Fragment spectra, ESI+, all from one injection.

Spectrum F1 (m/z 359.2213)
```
1) 359.221 = 100 <precursor>
2) 327.196 = 48 <C21H27O3+ (loss of CH4O)>
3) 299.164 = 73 <C19H23O3+ (loss of C3H8O)>
4) 169.101 = 45 <C13H13+>
5) 157.101 = 65 <C12H13+>
6) 149.096 = 46
7) 147.080 = 55 <C10H11O+>
8) 145.101 = 54
9) 143.086 = 45 <C11H11+>
10) 133.101 = 58
11) 131.086 = 60
12) 121.101 = 46
13) 119.086 = 70 <C9H11+>
14) 109.102 = 49 <C8H13+>
15) 109.065 = 57 <C7H9O+>
16) 107.086 = 73 <C8H11+>
17) 105.070 = 72 <C8H9+>
18) 95.086 = 73 <C7H11+>
19) 93.070 = 65 <C7H9+>
20) 91.055 = 61 <C7H7+>
21) 81.070 = 79 <C6H9+>
22) 79.055 = 56 <C6H7+>
```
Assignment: Likely formula C22H30O4 ([M+H]+, ion C22H31O4+). Retention time: 607 s.
Structure candidates for C22H30O4 [M+H]+, most likely first: Canrenoic acid, CC12CCC(=O)C=C1C=CC1C2CCC2(C)C1CCC2(O)CCC(=O)O (45%) | Cafestol acetate, CC(=O)OCC1(O)CC23CCC4c5ccoc5CCC4(C)C2CCC1C3 (3%) | other (52%)

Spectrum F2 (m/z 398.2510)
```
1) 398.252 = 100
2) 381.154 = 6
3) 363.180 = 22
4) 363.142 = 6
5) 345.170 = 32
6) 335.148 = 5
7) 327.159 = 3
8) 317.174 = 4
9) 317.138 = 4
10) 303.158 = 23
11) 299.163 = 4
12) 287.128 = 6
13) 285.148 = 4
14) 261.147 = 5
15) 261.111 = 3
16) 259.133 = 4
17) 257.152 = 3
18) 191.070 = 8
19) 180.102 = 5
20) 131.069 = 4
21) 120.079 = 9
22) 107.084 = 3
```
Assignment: Composition C19H37NNaO6+; not identified further. This ion alone may not settle the call. Retention time: 356 s.

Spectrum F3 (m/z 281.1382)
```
1) 263.164 = 25
2) 249.148 = 34
3) 249.112 = 28 <C14H17O4+ (loss of CH4O)>
4) 231.138 = 25
5) 217.122 = 57 <C14H17O2+ (loss of CH2O2 + H2O)>
6) 217.087 = 33 <C13H13O3+ (loss of C2H8O2)>
7) 203.143 = 22 <C14H19O+ (loss of CH2O4)>
8) 189.127 = 51 <C13H17O+ (loss of C2H4O4)>
9) 189.091 = 85 <C12H13O2+ (loss of C3H8O3)>
10) 185.133 = 23 <C14H17+ (loss of CH4O5)>
11) 175.075 = 85 <C11H11O2+>
12) 171.117 = 36 <C13H15+>
13) 171.080 = 38 <C12H11O+>
14) 161.096 = 31 <C11H13O+>
15) 157.101 = 23 <C12H13+>
16) 147.080 = 34 <C10H11O+>
17) 143.085 = 30 <C11H11+>
18) 135.080 = 32
19) 129.070 = 32 <C10H9+>
20) 119.086 = 28 <C9H11+>
21) 115.039 = 100 <C5H7O3+>
22) 87.045 = 22 <C4H7O2+>
```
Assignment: Likely formula C15H20O5 ([M+H]+, ion C15H21O5+). Retention time: 509 s.

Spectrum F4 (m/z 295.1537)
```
1) 295.153 = 100 <precursor>
2) 277.144 = 45 <C16H21O4+ (loss of H2O)>
3) 263.128 = 70 <C15H19O4+ (loss of CH4O)>
4) 245.117 = 48 <C15H17O3+ (loss of CH6O2)>
5) 235.132 = 74 <C14H19O3+ (loss of C2H4O2)>
6) 217.122 = 84 <C14H17O2+ (loss of C2H6O3)>
7) 203.106 = 61 <C13H15O2+ (loss of C3H8O3)>
8) 189.127 = 56 <C13H17O+>
9) 177.091 = 40 <C11H13O2+>
10) 175.112 = 58 <C12H15O+>
11) 161.096 = 42 <C11H13O+>
12) 157.101 = 42 <C12H13+>
13) 147.081 = 56 <C10H11O+>
14) 133.101 = 45
15) 123.081 = 84 <C8H11O+>
16) 121.101 = 42
17) 119.086 = 57 <C9H11+>
18) 107.086 = 53 <C8H11+>
19) 105.070 = 50 <C8H9+>
20) 99.045 = 45 <C5H7O2+>
21) 95.086 = 41 <C7H11+>
22) 93.070 = 42 <C7H9+>
```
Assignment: Composition C16H23O5+; not identified further. This scan alone may not settle the call. Retention time: 450 s.

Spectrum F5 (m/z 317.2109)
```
1) 317.210 = 100 <precursor>
2) 299.200 = 8
3) 285.149 = 22
4) 271.205 = 17 <C19H27O+ (loss of CH2O2)>
5) 257.153 = 8 <C17H21O2+ (loss of C3H8O)>
6) 175.112 = 10 <C12H15O+>
7) 159.117 = 7 <C12H15+>
8) 149.096 = 15
9) 145.101 = 8
10) 143.086 = 8 <C11H11+>
11) 133.101 = 10
12) 131.086 = 9
13) 121.101 = 8
14) 119.086 = 9 <C9H11+>
15) 109.101 = 8 <C8H13+>
16) 109.065 = 9 <C7H9O+>
17) 107.086 = 9 <C8H11+>
18) 105.070 = 9 <C8H9+>
19) 95.086 = 9 <C7H11+>
20) 93.070 = 13 <C7H9+>
21) 91.055 = 8 <C7H7+>
22) 81.070 = 9 <C6H9+>
```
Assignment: Composition C20H29O3+; not identified further. Retention time: 608 s.

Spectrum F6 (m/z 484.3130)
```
1) 484.311 = 12 <precursor>
2) 339.202 = 25 <C16H27N4O4+>
3) 311.208 = 10 <C15H27N4O3+>
4) 268.165 = 56 <C13H22N3O3+>
5) 243.170 = 44 <C12H23N2O3+>
6) 229.155 = 17 <C11H21N2O3+>
7) 217.155 = 10 <C10H21N2O3+>
8) 215.139 = 10 <C10H19N2O3+>
9) 211.144 = 9 <C11H19N2O2+>
10) 197.129 = 62 <C10H17N2O2+>
11) 183.149 = 12 <C10H19N2O+>
12) 171.113 = 11 <C8H15N2O2+>
13) 169.134 = 100 <C9H17N2O+>
14) 169.097 = 13 <C8H13N2O2+>
15) 146.118 = 47 <C7H16NO2+>
16) 143.118 = 10 <C7H15N2O+>
17) 141.102 = 10 <C7H13N2O+>
18) 129.102 = 16 <C6H13N2O+>
19) 120.081 = 10 <C8H10N+>
20) 116.071 = 12 <C5H10NO2+>
21) 86.097 = 66 <C5H12N+>
22) 84.081 = 11 <C5H10N+>
```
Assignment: Likely formula C23H41N5O6 ([M+H]+, ion C23H42N5O6+). Retention time: 288 s.

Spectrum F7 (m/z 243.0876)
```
1) 243.087 = 100 <precursor>
2) 218.092 = 1
3) 216.077 = 18 <C11H10N3O2+ (loss of HCN)>
4) 200.082 = 3 <C11H10N3O+ (loss of HNCO)>
5) 198.066 = 3 <C11H8N3O+ (loss of CH3NO)>
6) 190.097 = 1
7) 174.102 = 2
8) 173.165 = 3
9) 172.087 = 19 <C10H10N3+ (loss of C2HNO2)>
10) 170.071 = 1
11) 165.091 = 1
12) 159.149 = 12
13) 156.138 = 6
14) 151.075 = 1
15) 145.076 = 1
16) 142.123 = 12
17) 123.081 = 1
18) 119.086 = 1
19) 109.101 = 1
20) 97.065 = 1
21) 95.086 = 1
22) 85.065 = 1
```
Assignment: [M+H]+ of C12H10N4O2; a weak lead is lumichrome, Cc1cc2nc3[nH]c(=O)[nH]c(=O)c3nc2cc1C or something close to it. Retention time: 310 s.

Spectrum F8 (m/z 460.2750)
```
1) 443.248 = 5 <C19H39O11+ (loss of NH3)>
2) 249.134 = 1
3) 230.158 = 1
4) 229.155 = 1
5) 221.138 = 1
6) 177.112 = 6 <C8H17O4+ (*CCOCCOCCOCCO)>
7) 176.092 = 1
8) 161.081 = 11 <C7H13O4+>
9) 133.086 = 26
10) 131.071 = 2
11) 129.102 = 2
12) 120.081 = 2
13) 117.055 = 100 <C5H9O3+>
14) 116.071 = 2
15) 104.107 = 1
16) 103.039 = 1
17) 89.060 = 36 <C4H9O2+ (*CCOCCO)>
18) 87.100 = 1
19) 87.045 = 4
20) 86.097 = 9
21) 84.081 = 1
22) 84.045 = 2
```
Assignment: [M+NH4]+ of C19H38O11, probably COC(=O)COCCOCCOCCOCCOCCOCCOCCOCCO. Retention time: 273 s.
Structure candidates for C19H38O11 [M+NH4]+, most likely first: COC(=O)COCCOCCOCCOCCOCCOCCOCCOCCO (73%) | O=C(O)CCOCCOCCOCCOCCOCCOCCOCCOCCO (5%) | other (22%)

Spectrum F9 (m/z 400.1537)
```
1) 382.142 = 22 <C17H24N3O5S+ (loss of H2O)>
2) 368.127 = 20 <C16H22N3O5S+ (loss of CH4O)>
3) 365.197 = 5
4) 365.160 = 5
5) 198.113 = 12 <C10H16NO3+>
6) 184.097 = 9 <C9H14NO3+>
7) 181.122 = 6 <C11H17O2+>
8) 157.043 = 100 <C6H9N2OS+>
9) 139.032 = 9 <C6H7N2S+>
10) 138.091 = 10 <C8H12NO+>
11) 133.101 = 5
12) 131.086 = 5
13) 123.081 = 5 <C8H11O+>
14) 121.065 = 8 <C8H9O+>
15) 119.086 = 5 <C9H11+>
16) 112.022 = 12 <C5H6NS+>
17) 109.065 = 6 <C7H9O+>
18) 107.086 = 5 <C8H11+>
19) 105.070 = 5 <C8H9+>
20) 93.070 = 6 <C7H9+>
21) 91.055 = 6 <C7H7+>
22) 81.071 = 6 <C6H9+>
```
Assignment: Ion formula probably C17H26N3O6S+. Retention time: 440 s.

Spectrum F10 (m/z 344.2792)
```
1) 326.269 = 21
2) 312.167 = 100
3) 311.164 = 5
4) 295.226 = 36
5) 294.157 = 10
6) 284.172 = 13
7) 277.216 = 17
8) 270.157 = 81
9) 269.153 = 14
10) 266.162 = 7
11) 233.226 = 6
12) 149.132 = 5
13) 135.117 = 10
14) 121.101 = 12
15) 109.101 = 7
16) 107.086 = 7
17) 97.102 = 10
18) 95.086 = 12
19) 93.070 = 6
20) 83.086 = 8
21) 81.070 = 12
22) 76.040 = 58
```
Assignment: Composition C19H38NO4+; not identified further. Some main peaks are unassigned, so the spectrum may be mixed. Retention time: 633 s.

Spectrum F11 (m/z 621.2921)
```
1) 621.292 = 80 <precursor>
2) 603.281 = 16 <C33H39N4O7+ (loss of H2O)>
3) 577.304 = 9 <C32H41N4O6+ (loss of CO2)>
4) 482.230 = 12 <C26H32N3O6+>
5) 438.240 = 21 <C25H32N3O4+>
6) 345.144 = 15 <C18H21N2O5+>
7) 343.129 = 100 <C18H19N2O5+>
8) 300.147 = 7
9) 299.139 = 73 <C17H19N2O3+>
10) 285.123 = 8 <C16H17N2O3+>
11) 226.110 = 10 <C14H14N2O+•>
12) 138.091 = 13 <C8H12NO+>
13) 133.086 = 15
14) 129.103 = 7 <C6H13N2O+>
15) 122.060 = 9 <C7H8NO+>
16) 120.081 = 18 <C8H10N+>
17) 118.058 = 13
18) 117.055 = 62 <C5H9O3+>
19) 116.071 = 13 <C5H10NO2+>
20) 89.060 = 26
21) 86.097 = 30 <C5H12N+>
22) 84.045 = 8 <C4H6NO+>
```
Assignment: Ion formula probably C33H41N4O8+. Retention time: 353 s.
Structure candidates for C33H40N4O8 [M+H]+, most likely first: C=CC1=C(C)C(=O)NC1(O)Cc1[nH]c(Cc2[nH]c3c(c2C)C(=O)CC3=C2NC(C(=O)O)C(C)C2CCC(=O)O)c(CC)c1CO (20%) | other (80%)

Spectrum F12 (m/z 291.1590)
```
1) 291.158 = 100 <precursor>
2) 273.185 = 39
3) 273.149 = 30 <C17H21O3+ (loss of H2O)>
4) 245.154 = 23 <C16H21O2+ (loss of CH2O2)>
5) 231.138 = 30 <C15H19O2+ (loss of C2H4O2)>
6) 231.101 = 23 <C14H15O3+ (loss of C3H8O)>
7) 213.127 = 22 <C15H17O+ (loss of C2H6O3)>
8) 175.112 = 25 <C12H15O+>
9) 173.096 = 19 <C12H13O+>
10) 171.117 = 24 <C13H15+>
11) 157.101 = 25 <C12H13+>
12) 149.096 = 20
13) 145.101 = 21
14) 133.101 = 19
15) 131.086 = 19
16) 123.081 = 19 <C8H11O+>
17) 119.086 = 25 <C9H11+>
18) 109.065 = 20 <C7H9O+>
19) 107.086 = 29 <C8H11+>
20) 95.086 = 21 <C7H11+>
21) 93.070 = 21 <C7H9+>
22) 81.071 = 20 <C6H9+>
```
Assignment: Composition C17H23O4+; not identified further. Retention time: 450 s.

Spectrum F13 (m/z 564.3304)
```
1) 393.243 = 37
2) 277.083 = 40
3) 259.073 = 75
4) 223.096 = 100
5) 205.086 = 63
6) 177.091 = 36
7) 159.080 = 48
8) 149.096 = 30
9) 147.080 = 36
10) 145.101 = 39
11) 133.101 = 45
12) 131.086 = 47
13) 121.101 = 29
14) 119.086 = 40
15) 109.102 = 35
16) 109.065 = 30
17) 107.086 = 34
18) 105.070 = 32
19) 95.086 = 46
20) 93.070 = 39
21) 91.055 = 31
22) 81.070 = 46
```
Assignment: Small ions: 119.086 C9H11+, 109.102 C8H13+, 109.065 C7H9O+, 107.086 C8H11+, 105.070 C8H9+, 95.086 C7H11+, 93.070 C7H9+, 91.055 C7H7+. Commonly read as 91.055 (benzyl or tropylium), though other structures fit. Formula: undetermined. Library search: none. Retention time: 631 s.

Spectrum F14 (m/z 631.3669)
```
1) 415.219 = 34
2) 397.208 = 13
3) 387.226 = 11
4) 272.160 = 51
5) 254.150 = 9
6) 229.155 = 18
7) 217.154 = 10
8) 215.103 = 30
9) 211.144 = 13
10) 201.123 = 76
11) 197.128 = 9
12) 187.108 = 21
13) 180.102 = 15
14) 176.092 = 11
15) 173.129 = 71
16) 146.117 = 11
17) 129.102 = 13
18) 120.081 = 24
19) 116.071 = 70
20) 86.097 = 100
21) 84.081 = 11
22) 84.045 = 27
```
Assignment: Small ions: 173.129 C8H17N2O2+, 146.117 C7H16NO2+, 129.102 C6H13N2O+, 120.081 C8H10N+, 116.071 C5H10NO2+, 84.081 C5H10N+. Commonly read as 120.081 (phenylalanine immonium), though other structures fit. Formula: undetermined. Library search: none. Retention time: 315 s.

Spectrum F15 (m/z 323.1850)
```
1) 305.212 = 71
2) 273.185 = 71
3) 231.138 = 59 <C15H19O2+ (loss of C3H8O3)>
4) 213.127 = 59 <C15H17O+>
5) 171.117 = 85 <C13H15+>
6) 165.091 = 67 <C10H13O2+>
7) 157.101 = 72 <C12H13+>
8) 153.091 = 80 <C9H13O2+>
9) 147.117 = 62 <C11H15+>
10) 145.101 = 70
11) 137.060 = 84 <C8H9O2+>
12) 133.101 = 77
13) 131.086 = 65
14) 121.101 = 79
15) 119.086 = 89 <C9H11+>
16) 109.101 = 69 <C8H13+>
17) 109.065 = 60 <C7H9O+>
18) 107.086 = 88 <C8H11+>
19) 105.070 = 76 <C8H9+>
20) 95.086 = 97 <C7H11+>
21) 93.070 = 86 <C7H9+>
22) 81.070 = 100 <C6H9+>
```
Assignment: Likely formula C18H26O5 ([M+H]+, ion C18H27O5+). Retention time: 586 s.

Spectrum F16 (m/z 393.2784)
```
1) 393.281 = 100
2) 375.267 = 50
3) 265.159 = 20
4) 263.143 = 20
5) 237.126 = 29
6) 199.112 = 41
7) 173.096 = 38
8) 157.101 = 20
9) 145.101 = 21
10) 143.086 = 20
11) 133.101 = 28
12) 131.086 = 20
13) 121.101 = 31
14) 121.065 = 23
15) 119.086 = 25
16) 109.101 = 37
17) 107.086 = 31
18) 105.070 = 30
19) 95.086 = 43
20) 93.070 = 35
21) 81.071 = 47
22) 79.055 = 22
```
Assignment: Precursor loses H2O to 375.267. Small ions: 157.101 C12H13+, 143.086 C11H11+, 119.086 C9H11+, 109.101 C8H13+, 107.086 C8H11+, 105.070 C8H9+, 95.086 C7H11+, 93.070 C7H9+. Formula: undetermined. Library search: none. Retention time: 659 s.

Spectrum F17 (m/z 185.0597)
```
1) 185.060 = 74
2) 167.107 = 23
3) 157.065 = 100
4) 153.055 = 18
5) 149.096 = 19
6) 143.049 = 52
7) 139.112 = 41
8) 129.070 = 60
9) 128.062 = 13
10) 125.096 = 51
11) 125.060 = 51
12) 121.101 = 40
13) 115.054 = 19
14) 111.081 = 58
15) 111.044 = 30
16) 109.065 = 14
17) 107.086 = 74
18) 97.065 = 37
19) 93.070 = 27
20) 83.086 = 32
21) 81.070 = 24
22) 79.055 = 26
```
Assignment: Composition C12H9O2+; not identified further. Retention time: 335 s.

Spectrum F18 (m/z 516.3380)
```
1) 258.109 = 11 <C10H16N3O5+>
2) 247.166 = 8 <C11H23N2O4+>
3) 215.140 = 8 <C10H19N2O3+>
4) 201.124 = 14 <C9H17N2O3+>
5) 177.113 = 10
6) 173.129 = 14 <C8H17N2O2+>
7) 173.117 = 8 <C9H17O3+>
8) 171.113 = 10 <C8H15N2O2+>
9) 146.118 = 32 <C7H16NO2+>
10) 143.118 = 14 <C7H15N2O+>
11) 133.086 = 43
12) 129.102 = 8 <C6H13N2O+>
13) 129.091 = 21 <C7H13O2+>
14) 117.055 = 22 <C5H9O3+>
15) 116.071 = 14 <C5H10NO2+>
16) 102.055 = 12 <C4H8NO2+>
17) 89.060 = 73
18) 87.045 = 44 <C4H7O2+>
19) 86.097 = 100 <C5H12N+>
20) 85.065 = 13 <C5H9O+>
21) 84.081 = 8 <C5H10N+>
22) 84.045 = 11 <C4H6NO+>
```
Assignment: Ion formula probably C24H46N5O7+. The call may need more than this one scan. Retention time: 332 s.

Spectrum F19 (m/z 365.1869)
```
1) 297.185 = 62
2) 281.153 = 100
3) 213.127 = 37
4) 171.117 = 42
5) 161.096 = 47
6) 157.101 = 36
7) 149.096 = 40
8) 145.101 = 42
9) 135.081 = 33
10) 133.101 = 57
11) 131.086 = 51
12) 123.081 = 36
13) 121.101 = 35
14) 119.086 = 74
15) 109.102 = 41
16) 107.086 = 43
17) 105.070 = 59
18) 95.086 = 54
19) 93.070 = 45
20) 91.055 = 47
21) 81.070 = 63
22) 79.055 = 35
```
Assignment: Small ions: 171.117 C13H15+, 157.101 C12H13+, 123.081 C8H11O+, 119.086 C9H11+, 109.102 C8H13+, 107.086 C8H11+, 105.070 C8H9+, 95.086 C7H11+, 93.070 C7H9+, 91.055 C7H7+. Commonly read as 91.055 (benzyl or tropylium), though other structures fit. Formula: undetermined. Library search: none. Retention time: 637 s.

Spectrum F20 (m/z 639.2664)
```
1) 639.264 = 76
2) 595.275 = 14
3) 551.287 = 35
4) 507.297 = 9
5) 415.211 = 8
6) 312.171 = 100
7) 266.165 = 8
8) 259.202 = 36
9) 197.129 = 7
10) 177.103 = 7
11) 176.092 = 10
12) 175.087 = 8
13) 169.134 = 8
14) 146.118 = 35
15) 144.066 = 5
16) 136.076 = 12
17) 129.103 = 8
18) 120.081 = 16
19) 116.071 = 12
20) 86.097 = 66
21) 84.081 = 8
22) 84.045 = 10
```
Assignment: Small ions: 169.134 C9H17N2O+, 146.118 C7H16NO2+, 144.066 C6H10NO3+, 136.076 C8H10NO+, 129.103 C6H13N2O+, 120.081 C8H10N+, 116.071 C5H10NO2+. Commonly read as 120.081 (phenylalanine immonium), though other structures fit. Formula: undetermined. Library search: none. Retention time: 297 s.

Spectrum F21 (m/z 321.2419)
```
1) 321.247 = 4
2) 289.216 = 100 <C19H29O2+ (loss of CH4O)>
3) 271.205 = 6 <C19H27O+ (loss of CH6O2)>
4) 261.221 = 22 <C18H29O+ (loss of C2H4O2)>
5) 233.154 = 5 <C15H21O2+ (loss of C5H12O)>
6) 177.127 = 17 <C12H17O+>
7) 173.133 = 4
8) 163.112 = 11 <C11H15O+>
9) 161.132 = 7 <C12H17+>
10) 147.117 = 5 <C11H15+>
11) 145.101 = 4
12) 135.081 = 6
13) 133.101 = 6
14) 121.101 = 5
15) 121.065 = 8 <C8H9O+>
16) 119.086 = 8 <C9H11+>
17) 107.086 = 8 <C8H11+>
18) 105.070 = 6 <C8H9+>
19) 95.086 = 6 <C7H11+>
20) 93.070 = 6 <C7H9+>
21) 81.070 = 6 <C6H9+>
22) 79.055 = 5 <C6H7+>
```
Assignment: Likely formula C20H32O3 ([M+H]+, ion C20H33O3+). Retention time: 653 s.

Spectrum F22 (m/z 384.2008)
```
1) 367.269 = 27
2) 367.174 = 7 <C19H27O7+ (loss of NH3)>
3) 367.137 = 4
4) 349.164 = 16 <C19H25O6+ (loss of H2O + NH3)>
5) 335.149 = 4 <C18H23O6+ (loss of CH7NO)>
6) 331.153 = 9 <C19H23O5+ (loss of 2 H2O + NH3)>
7) 321.170 = 5 <C18H25O5+ (loss of CH5NO2)>
8) 317.138 = 4
9) 303.159 = 10 <C18H23O4+ (loss of CH7NO3)>
10) 289.143 = 7 <C17H21O4+ (loss of C2H9NO3)>
11) 285.148 = 4
12) 271.133 = 4 <C17H19O3+>
13) 261.149 = 4 <C16H21O3+>
14) 251.185 = 5
15) 233.175 = 13 <C12H25O4+>
16) 185.060 = 5 <C12H9O2+>
17) 181.122 = 4
18) 175.133 = 37 <C9H19O3+>
19) 117.091 = 100 <C6H13O2+>
20) 115.076 = 10 <C6H11O2+>
21) 99.081 = 4 <C6H11O+>
22) 86.097 = 4
```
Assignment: Likely formula C19H26O7 ([M+NH4]+, ion C19H30NO7+). Retention time: 375 s.

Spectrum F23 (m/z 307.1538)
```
1) 307.153 = 100 <precursor>
2) 289.180 = 45
3) 289.144 = 38 <C17H21O4+ (loss of H2O)>
4) 275.128 = 24 <C16H19O4+ (loss of CH4O)>
5) 271.170 = 25
6) 261.149 = 24 <C16H21O3+ (loss of CH2O2)>
7) 247.133 = 63 <C15H19O3+ (loss of C2H4O2)>
8) 229.122 = 39 <C15H17O2+ (loss of C2H6O3)>
9) 201.127 = 29 <C14H17O+>
10) 187.112 = 30 <C13H15O+>
11) 183.117 = 29 <C14H15+>
12) 173.096 = 27 <C12H13O+>
13) 159.117 = 26 <C12H15+>
14) 154.094 = 52
15) 153.091 = 41 <C9H13O2+>
16) 151.075 = 34 <C9H11O2+>
17) 145.101 = 29
18) 135.080 = 24
19) 119.086 = 29 <C9H11+>
20) 109.065 = 27 <C7H9O+>
21) 107.086 = 29 <C8H11+>
22) 105.070 = 29 <C8H9+>
```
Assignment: Likely formula C17H22O5 ([M+H]+, ion C17H23O5+). Retention time: 431 s.

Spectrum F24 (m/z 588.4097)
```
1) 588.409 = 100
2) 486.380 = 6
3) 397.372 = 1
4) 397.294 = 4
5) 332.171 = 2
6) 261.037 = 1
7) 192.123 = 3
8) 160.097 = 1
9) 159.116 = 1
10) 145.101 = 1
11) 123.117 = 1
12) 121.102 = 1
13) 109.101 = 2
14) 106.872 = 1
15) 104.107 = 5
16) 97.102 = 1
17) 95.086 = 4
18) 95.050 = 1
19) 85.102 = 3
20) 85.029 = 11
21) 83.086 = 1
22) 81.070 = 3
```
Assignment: Small ions: 160.097 C7H14NO3+, 123.117 C9H15+, 109.101 C8H13+, 104.107 C5H14NO+, 97.102 C7H13+, 95.086 C7H11+, 95.050 C6H7O+, 83.086 C6H11+. Commonly read as 104.107 (choline), though other structures fit. Formula: undetermined. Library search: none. Retention time: 703 s.

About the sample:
Source given for the study: environmental samples
Acquired on: Q Exactive
Material: seawater dissolved organic matter
Method: IODA acquisition, positive mode
Dataset: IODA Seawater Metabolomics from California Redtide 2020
